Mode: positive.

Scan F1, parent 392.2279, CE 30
major: 88.1118 [C5H14N+] / 101.0594 [C5H9O2+] / 113.0597 [C6H9O2+] / 149.0228 [C8H5O3+] / 150.0265 | moderate: 72.0881 / 97.0649 [C6H9O+] / 111.0809 [C7H11O+] / 116.0286 / 135.8867 / 176.0612 [C14H8+•] / 285.8758
-> Tentative composition C18H34NO8+. This ion alone may not settle the call. The spectrum may be mixed. tR 4.4 min.

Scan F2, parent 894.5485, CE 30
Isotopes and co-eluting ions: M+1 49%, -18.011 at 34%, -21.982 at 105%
major: 184.0732 [C5H15NO4P+]
-> Tentative composition C48H81NO12P+. A better scan would help confirm this. tR 4.4 min.

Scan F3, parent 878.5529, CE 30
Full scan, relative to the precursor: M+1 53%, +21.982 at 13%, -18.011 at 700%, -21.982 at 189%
major: 184.0732 [C5H15NO4P+] | moderate: 695.4825 | minor: 819.4744
-> Tentative composition C48H81NO11P+. tR 4.4 min.

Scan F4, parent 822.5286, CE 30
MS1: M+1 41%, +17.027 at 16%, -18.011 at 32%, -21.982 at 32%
major: 184.0731 [C5H15NO4P+]
-> Tentative composition C45H77NO10P+. tR 4.4 min.

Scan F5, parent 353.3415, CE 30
major: 70.9794 / 97.1012 [C7H13+] / 109.1009 [C8H13+] / 123.0805 [C8H11O+] / 123.1174 [C9H15+] / 130.0379 / 167.1564 / 174.9378 / 271.1624
-> Tentative composition C23H45O2+. The spectrum may be mixed. tR 4.4 min.

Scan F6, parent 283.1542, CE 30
major: 64.0516 / 98.0353 / 109.1009 [C8H13+] / 216.0632 / 283.1521 [C15H23O5+ precursor]
-> Tentative composition C15H23O5+. This ion alone may not settle the call. The spectrum may be mixed. tR 4.4 min.

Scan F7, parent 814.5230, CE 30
major: 184.0732 [C5H15NO4P+]
-> Tentative composition C43H77NO11P+. The spectrum may be mixed. tR 4.4 min.

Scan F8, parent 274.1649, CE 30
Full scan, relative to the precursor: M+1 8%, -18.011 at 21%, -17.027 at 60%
major: 113.0597 [C6H9O2+] / 158.0587 / 193.1221 [C12H17O2+ (loss of CH7NO3)] / 211.1336 / 239.1274 [C13H19O4+ (loss of H2O + NH3)]
-> Tentative composition C13H24NO5+. tR 4.4 min.

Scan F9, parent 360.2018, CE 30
major: 59.0607 / 88.1121 [C5H14N+] / 89.0404 / 99.0804 [C6H11O+] / 169.0860 [C9H13O3+]
-> Tentative composition C17H30NO7+. This ion alone may not settle the call. The spectrum may be mixed. tR 4.4 min.

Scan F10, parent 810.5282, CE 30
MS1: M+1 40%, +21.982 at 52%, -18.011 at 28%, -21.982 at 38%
major: 184.0732 [C5H15NO4P+] | minor: 86.0964 [C5H12N+]
-> C44H77NO10P+; most likely C44H76NO10P as [M+H]+. No structure assigned. tR 4.4 min.
Structure candidates, most likely first: CCCCCCCCCCCCCCCC(=O)OCC(COP(=O)([O-])OCC[N+](C)(C)C)OC(=O)CCCC=CCC1C=CC(=O)C1=CC1OC1CCCCC as [M+H]+ 4% | CCCCCC=CC=CC(=O)CCCCCCCC(=O)OC(COC(=O)CCCCCCCCc1oc(CCC)c(C)c1C)COP(=O)(O)OCC[N+](C)(C)C as [M+H]+ 3% | CCC=CCC(O)C=CC=CCCCCCCCC(=O)OC(COC(=O)CCCCCCCCc1oc(CCC)c(C)c1C)COP(=O)(O)OCC[N+](C)(C)C as [M+H]+ 3% | CCC=CCC(O)C=CC=CCCCCCCCC(=O)OCC(COP(=O)(O)OCC[N+](C)(C)C)OC(=O)CCCCCCCCc1oc(CCC)c(C)c1C as [M+H]+ 3% | not listed 87%

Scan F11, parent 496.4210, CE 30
major: 89.0594 / 133.0861 / 283.1753 [C12H27O7+] / 355.3192 | moderate: 84.0573 / 88.1114 / 169.8582 / 177.1123 / 223.0721 / 361.4223
-> C26H58NO7+; most likely C26H54O7 as [M+NH4]+. No structure assigned. The spectrum may be mixed. tR 4.4 min.
Structure candidates for C26H54O7 [M+NH4]+, most likely first: 3,6,9,12,15,18-Hexaoxadotriacontan-1-ol, CCCCCCCCCCCCCCOCCOCCOCCOCCOCCOCCO 46% | not listed 54%

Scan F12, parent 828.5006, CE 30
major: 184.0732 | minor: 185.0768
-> Tentative composition C41H76NNaO12P+. This ion alone may not settle the call. The spectrum may be mixed. tR 4.4 min.

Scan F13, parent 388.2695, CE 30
major: 88.1119 [C5H14N+] | moderate: 61.9447 / 102.1279 [C6H16N+] / 174.2087 / 205.1651 / 355.1481
-> Tentative composition C20H38NO6+. A better scan would help confirm this. The spectrum may be mixed. tR 4.4 min.

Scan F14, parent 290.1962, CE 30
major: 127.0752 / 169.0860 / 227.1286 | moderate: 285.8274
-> Tentative composition C14H28NO5+. A better scan would help confirm this. Some main peaks are unassigned, so the spectrum may be mixed. The spectrum may be mixed. tR 4.4 min.

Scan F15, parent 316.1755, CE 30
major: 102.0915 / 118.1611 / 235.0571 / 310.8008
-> The ion is C15H26NO6+. A better scan would help confirm this. The spectrum may be mixed. tR 4.4 min.

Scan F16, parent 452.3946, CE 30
major: 89.0596 / 97.0651 [C6H9O+] / 125.0972 / 133.0861 / 239.1492 [C10H23O6+]
-> C24H54NO6+; most likely C24H50O6 as [M+NH4]+. No structure assigned. The spectrum may be mixed. tR 4.4 min.
Structure candidates for C24H50O6 [M+NH4]+, most likely first: CCCCCCCCCCCCCCOCCOCCOCCOCCOCCO 26% | not listed 74%

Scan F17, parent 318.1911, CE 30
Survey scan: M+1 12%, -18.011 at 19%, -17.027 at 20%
major: 97.0646 [C6H9O+] / 99.0440 [C5H7O2+] / 101.0597 [C5H9O2+] / 113.0595 [C6H9O2+] / 113.1160 / 137.0964 [C9H13O+] / 157.0864 [C8H13O3+] / 158.9782 / 279.0868 / 312.2696
-> C15H28NO6+; most likely C15H24O6 as [M+NH4]+. No structure assigned. A better scan would help confirm this. tR 4.4 min.

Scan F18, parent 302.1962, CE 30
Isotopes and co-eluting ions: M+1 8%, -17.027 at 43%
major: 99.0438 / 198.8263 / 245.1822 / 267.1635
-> Tentative composition C15H28NO5+. A better scan would help confirm this. tR 4.4 min.

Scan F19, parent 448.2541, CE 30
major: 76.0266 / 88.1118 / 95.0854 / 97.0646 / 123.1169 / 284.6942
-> Small ions: 123.1169 C9H15+, 97.0646 C6H9O+, 95.0854 C7H11+, 88.1118 C5H14N+. The spectrum may be mixed. tR 4.4 min.

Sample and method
Acquired on: Thermo Orbitrap ID-X Tribrid
Study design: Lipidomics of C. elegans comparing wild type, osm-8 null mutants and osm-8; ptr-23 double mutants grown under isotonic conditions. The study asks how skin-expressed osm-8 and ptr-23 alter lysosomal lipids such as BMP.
This injection: run type: pooled QC; method: positive mode lipidomics, C18; material: Worms; chromatography: Reversed phase; Thermo Accucore Vanquish C18+ UHPLC (100 x 2.1mm, 1.5um)
Dataset: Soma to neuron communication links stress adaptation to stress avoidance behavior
